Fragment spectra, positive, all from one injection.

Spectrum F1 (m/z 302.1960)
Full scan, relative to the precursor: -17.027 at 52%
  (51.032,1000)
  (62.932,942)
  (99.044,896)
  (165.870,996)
Tentative composition C15H28NO5+. This scan alone may not settle the call. Much of the strong signal is not assigned to this ion. It comes off at 6.7 min. Collision energy 30.

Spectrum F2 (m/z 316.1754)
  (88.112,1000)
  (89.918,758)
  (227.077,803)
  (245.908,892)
Tentative composition C15H26NO6+. This scan alone may not settle the call. The spectrum may be mixed. It comes off at 6.7 min. Collision energy 30.

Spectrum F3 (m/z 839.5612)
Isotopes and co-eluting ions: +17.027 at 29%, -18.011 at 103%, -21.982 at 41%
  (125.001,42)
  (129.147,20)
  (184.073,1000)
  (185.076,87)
Tentatively the lipid PC 38:6;O2 (C46H80NO10P, [M+H]+). The selected precursor is its M+1 isotope peak. Confidence 0.67. It comes off at 6.7 min. Collision energy 30.

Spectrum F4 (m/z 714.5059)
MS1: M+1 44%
  (86.096,21)
  (184.073,1000) C5H15NO4P+
  (573.488,30)
Tentative composition C39H73NO8P+. Confidence 0.75. It comes off at 6.7 min. Collision energy 30.

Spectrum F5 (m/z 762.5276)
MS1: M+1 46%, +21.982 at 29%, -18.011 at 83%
  (179.166,92)
  (184.073,1000) C5H15NO4P+
  (257.006,82) C6H10O9P+
  (267.099,127) C10H20O6P+
  (283.905,88)
  (593.461,87)
  (752.202,99)
Tentative composition C40H77NO10P+. Confidence 0.80. It comes off at 6.7 min. Collision energy 30.

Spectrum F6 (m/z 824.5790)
  (146.982,282)
  (184.073,1000) C5H15NO4P+
  (185.077,40)
  (202.108,23)
  (619.473,46)
  (641.454,408) C36H66O7P+ (loss of C10H17NO2)
  (642.455,52)
  (765.445,82)
Likely the lipid PC 38:5;O (C46H82NO9P, [M+H]+). Confidence 0.80. The spectrum may be mixed. It comes off at 6.7 min. Collision energy 30.

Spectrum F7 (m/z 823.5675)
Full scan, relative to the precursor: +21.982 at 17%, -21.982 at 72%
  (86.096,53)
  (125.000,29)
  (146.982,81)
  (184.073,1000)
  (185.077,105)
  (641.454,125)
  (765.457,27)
Likely the lipid PC 38:6;O (C46H80NO9P, [M+H]+). The selected precursor is its M+1 isotope peak. Confidence 0.83. It comes off at 6.7 min. Collision energy 30.

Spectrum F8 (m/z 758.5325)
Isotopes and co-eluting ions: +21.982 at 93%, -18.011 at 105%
  (102.091,334) C5H12NO+
  (145.902,201)
  (145.917,181)
  (184.074,1000) C5H15NO4P+
  (497.076,192)
  (644.836,198)
Tentative composition C41H77NO9P+. It comes off at 6.7 min. Collision energy 30.

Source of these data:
Organism or sample type: Caenorhabditis elegans
Mass spectrometer: Thermo Orbitrap ID-X Tribrid
Sample: genotype: osm-8(dr170) ptr-23(dr180) double mutant; method: positive mode lipidomics, C18; material: whole worms (day 1 adults); medium: NGM plates with OP50, 51 mM NaCl; time: day 1 adult; sample source: C.Elegans tissue
Data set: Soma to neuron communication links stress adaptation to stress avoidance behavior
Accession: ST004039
